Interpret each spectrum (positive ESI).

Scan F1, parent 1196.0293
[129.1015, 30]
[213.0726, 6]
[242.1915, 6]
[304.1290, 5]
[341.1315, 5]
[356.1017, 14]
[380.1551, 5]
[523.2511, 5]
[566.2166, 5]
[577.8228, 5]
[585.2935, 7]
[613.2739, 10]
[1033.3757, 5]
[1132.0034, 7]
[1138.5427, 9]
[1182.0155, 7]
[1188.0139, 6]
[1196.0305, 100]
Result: Small ions: 129.1015 C6H13N2O+. Observed at 3.7 min.

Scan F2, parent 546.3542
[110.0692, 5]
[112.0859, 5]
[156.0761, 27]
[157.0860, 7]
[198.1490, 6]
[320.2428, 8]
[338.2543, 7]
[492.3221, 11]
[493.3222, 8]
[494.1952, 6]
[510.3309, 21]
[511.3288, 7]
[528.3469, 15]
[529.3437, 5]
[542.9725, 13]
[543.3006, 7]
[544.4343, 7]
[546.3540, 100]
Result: [M+H]+ of C30H47N3O6; a weak lead is His-CA, CC(CCC(=O)NC(Cc1cnc[nH]1)C(=O)O)C1CCC2C3C(O)CC4CC(O)CCC4(C)C3CC(O)C12C or something close to it. Observed at 3.7 min.

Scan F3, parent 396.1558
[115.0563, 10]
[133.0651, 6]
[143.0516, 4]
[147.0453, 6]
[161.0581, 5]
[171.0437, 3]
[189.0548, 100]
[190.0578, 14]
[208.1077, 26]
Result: Likely formula C21H21N3O5 ([M+H]+, ion C21H22N3O5+). Observed at 3.7 min.
Assigned peaks: 133.0651 = C9H9O+; 189.0548 = C11H9O3+; 208.1077 = C10H14N3O2+

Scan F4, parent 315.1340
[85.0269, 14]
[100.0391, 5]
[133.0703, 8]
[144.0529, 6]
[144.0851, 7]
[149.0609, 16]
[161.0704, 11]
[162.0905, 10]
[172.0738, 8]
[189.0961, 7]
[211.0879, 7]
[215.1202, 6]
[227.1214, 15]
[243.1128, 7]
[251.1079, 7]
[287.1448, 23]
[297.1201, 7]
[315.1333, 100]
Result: Best ion formula, uncertain: C17H19N2O4+. Observed at 3.9 min.

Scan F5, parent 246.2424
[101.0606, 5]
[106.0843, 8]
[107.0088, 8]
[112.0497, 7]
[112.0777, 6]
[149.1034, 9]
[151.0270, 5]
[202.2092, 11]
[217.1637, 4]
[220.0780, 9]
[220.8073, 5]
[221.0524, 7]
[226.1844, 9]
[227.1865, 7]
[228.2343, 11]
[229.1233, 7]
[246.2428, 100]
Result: Best ion formula, uncertain: C14H32NO2+. This scan alone may not settle the call. Observed at 4.0 min.

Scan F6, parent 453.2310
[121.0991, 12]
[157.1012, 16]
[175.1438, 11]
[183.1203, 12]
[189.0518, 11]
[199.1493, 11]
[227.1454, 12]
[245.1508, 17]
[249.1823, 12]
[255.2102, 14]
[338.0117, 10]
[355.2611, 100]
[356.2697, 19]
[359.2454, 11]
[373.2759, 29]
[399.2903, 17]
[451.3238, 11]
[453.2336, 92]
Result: Small ions: 157.1012 C12H13+. Observed at 4.0 min.

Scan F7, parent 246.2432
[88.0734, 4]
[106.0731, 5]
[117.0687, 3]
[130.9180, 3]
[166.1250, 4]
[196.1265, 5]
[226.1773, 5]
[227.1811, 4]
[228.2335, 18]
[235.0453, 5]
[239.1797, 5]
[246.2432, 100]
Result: Best ion formula, uncertain: C14H32NO2+. Observed at 4.0 min.

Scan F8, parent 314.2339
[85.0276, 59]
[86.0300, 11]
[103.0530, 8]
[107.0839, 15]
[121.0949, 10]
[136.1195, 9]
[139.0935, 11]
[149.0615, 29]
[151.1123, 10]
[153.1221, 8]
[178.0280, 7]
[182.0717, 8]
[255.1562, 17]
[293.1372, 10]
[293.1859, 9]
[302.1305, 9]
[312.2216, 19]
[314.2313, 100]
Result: Best ion formula, uncertain: C17H32NO4+. This scan alone may not settle the call. Observed at 4.0 min.

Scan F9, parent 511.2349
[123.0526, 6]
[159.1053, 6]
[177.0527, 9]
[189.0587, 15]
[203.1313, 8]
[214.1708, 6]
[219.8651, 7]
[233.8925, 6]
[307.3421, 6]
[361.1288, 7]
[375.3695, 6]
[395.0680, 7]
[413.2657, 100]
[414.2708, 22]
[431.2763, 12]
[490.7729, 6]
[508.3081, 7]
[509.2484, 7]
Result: Likely formula C24H40O8S ([M+Na]+, ion C24H40NaO8S+). Observed at 4.0 min.
Assigned peaks: 177.0527 = C8H10NaO3+; 361.1288 = C14H26NaO7S+; 413.2657 = C24H38NaO4+; 431.2763 = C24H40NaO5+

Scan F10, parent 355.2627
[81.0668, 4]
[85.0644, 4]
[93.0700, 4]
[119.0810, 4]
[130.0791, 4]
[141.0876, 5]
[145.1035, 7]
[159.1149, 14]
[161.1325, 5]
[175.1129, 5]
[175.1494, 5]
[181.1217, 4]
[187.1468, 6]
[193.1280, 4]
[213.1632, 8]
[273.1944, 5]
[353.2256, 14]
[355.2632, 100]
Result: Ion formula C24H35O2+; adduct and structure open. This scan alone may not settle the call. Observed at 4.0 min.

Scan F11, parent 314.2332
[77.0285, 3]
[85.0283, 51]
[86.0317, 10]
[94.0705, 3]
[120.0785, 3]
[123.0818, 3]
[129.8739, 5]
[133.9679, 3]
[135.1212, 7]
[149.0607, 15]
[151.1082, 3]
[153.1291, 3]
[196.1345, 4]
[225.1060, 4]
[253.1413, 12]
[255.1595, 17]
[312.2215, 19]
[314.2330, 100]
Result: Ion formula C17H32NO4+; adduct and structure open. Observed at 4.0 min.

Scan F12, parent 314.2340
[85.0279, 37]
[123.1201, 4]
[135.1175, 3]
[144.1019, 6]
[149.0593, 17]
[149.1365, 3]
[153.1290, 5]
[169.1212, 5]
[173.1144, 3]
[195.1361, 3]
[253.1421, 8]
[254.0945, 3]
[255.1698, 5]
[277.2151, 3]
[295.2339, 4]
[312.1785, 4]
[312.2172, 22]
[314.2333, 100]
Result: Ion formula C17H32NO4+; adduct and structure open. This scan alone may not settle the call. Observed at 4.0 min.
Assigned peaks: 85.0279 = C4H5O2+; 144.1019 = C7H14NO2+; 149.0593 = C9H9O2+; 169.1212 = C10H17O2+; 314.2333 = C17H32NO4+ precursor

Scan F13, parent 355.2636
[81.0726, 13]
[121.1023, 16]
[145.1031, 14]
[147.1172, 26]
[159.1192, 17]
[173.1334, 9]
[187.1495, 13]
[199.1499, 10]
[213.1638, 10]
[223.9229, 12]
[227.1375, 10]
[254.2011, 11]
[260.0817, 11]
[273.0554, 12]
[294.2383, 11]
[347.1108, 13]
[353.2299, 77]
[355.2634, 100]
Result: Best ion formula, uncertain: C24H35O2+. Observed at 4.0 min.

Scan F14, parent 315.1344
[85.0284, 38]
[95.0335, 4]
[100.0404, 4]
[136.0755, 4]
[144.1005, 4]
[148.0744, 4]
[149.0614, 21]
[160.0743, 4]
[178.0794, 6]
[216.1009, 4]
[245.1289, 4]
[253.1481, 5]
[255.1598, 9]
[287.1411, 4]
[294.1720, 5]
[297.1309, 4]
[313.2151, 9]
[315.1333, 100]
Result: Best ion formula, uncertain: C17H19N2O4+. Observed at 4.1 min.

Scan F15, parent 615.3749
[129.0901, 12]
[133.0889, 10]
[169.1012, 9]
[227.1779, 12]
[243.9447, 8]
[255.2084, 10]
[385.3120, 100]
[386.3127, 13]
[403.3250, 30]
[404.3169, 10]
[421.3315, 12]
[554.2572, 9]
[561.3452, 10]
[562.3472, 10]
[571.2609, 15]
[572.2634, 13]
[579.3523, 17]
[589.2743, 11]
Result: Likely formula C32H54O11 ([M+H]+, ion C32H55O11+). Observed at 4.1 min.

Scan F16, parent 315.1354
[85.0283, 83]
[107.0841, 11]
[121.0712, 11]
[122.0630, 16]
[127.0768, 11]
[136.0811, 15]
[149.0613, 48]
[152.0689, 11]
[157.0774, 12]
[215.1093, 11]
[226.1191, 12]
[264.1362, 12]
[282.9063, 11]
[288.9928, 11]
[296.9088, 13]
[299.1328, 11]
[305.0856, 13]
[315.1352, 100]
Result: Small ions: 85.0283 C4H5O2+. Observed at 4.1 min.

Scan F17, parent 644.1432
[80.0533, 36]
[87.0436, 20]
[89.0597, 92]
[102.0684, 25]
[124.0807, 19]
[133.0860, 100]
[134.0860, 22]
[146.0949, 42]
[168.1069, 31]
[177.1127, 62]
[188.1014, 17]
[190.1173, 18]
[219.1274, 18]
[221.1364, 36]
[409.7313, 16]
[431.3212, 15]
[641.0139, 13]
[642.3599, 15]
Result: Small ions: 133.0860 C6H13O3+, 89.0597 C4H9O2+, 87.0436 C4H7O2+. Often a marker: 133.0860 (polyethylene glycol unit), 89.0597 (polyethylene glycol unit); isomers are possible. Observed at 4.1 min.

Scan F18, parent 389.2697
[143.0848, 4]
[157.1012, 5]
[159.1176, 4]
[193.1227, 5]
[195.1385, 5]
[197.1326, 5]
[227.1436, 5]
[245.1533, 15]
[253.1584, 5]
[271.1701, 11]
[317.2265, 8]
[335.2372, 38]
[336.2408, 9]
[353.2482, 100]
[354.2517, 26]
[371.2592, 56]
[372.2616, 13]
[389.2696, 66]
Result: Ion formula C24H37O4+; adduct and structure open. This scan alone may not settle the call. Observed at 4.2 min.

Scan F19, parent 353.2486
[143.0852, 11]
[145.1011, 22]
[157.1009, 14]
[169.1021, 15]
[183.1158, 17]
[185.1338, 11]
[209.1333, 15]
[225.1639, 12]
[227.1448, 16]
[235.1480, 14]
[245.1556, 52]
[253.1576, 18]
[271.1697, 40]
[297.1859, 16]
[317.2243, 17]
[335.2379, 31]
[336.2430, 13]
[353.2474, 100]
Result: Ion formula C24H33O2+; adduct and structure open. Possibly formed in the source. Observed at 4.2 min.

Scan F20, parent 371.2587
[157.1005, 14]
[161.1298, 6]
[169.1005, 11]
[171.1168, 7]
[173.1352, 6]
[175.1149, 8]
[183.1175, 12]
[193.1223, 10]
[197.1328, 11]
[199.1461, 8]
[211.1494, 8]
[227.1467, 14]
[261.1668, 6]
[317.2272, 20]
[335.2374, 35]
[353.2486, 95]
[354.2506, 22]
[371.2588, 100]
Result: Ion formula C24H35O3+; adduct and structure open. This scan alone may not settle the call. Observed at 4.2 min.

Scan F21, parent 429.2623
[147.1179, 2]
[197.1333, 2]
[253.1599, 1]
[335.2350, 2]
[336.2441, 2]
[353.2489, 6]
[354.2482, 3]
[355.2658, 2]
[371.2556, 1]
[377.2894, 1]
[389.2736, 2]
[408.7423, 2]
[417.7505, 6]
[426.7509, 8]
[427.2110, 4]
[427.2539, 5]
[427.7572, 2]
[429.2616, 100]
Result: Best ion formula, uncertain: C24H38NaO5+. This scan alone may not settle the call. Observed at 4.2 min.

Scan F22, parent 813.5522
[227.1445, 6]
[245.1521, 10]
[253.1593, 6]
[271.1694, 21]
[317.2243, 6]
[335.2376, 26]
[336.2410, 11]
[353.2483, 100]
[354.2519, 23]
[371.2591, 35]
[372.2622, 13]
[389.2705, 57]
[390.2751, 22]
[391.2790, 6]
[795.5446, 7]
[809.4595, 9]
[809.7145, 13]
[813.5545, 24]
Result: Ion formula C48H77O10+; adduct and structure open. This scan alone may not settle the call. Observed at 4.2 min.

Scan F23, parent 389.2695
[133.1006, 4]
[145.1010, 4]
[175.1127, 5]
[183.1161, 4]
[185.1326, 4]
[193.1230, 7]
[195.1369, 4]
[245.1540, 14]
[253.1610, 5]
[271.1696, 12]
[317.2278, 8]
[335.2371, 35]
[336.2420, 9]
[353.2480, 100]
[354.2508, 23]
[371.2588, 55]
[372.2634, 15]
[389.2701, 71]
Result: Mass differences fit 2 H2O to 353.2480, 3 H2O to 335.2371. Observed at 4.2 min.

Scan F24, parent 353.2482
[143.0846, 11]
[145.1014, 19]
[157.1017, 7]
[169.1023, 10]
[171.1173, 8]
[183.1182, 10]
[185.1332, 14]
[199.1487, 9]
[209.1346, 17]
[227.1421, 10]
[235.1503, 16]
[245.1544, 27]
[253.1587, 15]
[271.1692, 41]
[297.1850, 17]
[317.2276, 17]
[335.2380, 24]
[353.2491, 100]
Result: Mass differences fit C4H8 to 297.1850. Small ions: 143.0846 C11H11+. Observed at 4.2 min.

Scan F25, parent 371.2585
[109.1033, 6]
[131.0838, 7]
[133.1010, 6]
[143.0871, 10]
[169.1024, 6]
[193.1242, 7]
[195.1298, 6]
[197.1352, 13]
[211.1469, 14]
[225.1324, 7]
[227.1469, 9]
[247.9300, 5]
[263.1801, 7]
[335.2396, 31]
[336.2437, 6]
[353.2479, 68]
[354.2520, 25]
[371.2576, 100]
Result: Ion formula C24H35O3+; adduct and structure open. Observed at 4.2 min.

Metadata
Source: Homo sapiens
Acquired on: impact
Method: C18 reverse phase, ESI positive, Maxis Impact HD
Time: day 6
Extract: ethanol-water (9:1)
Material: feces
Clinical group: healthy
Project: Malawi Legume Study
Tags: Stool, metabolomics
